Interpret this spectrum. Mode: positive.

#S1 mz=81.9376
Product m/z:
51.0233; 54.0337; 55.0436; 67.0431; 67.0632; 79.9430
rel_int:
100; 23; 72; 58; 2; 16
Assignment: Likely inorganic or metal-containing ion. A better scan would help confirm this.

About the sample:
Organism: Homo sapiens
MS platform: 6545 Q-TOF LC/MS
Dataset: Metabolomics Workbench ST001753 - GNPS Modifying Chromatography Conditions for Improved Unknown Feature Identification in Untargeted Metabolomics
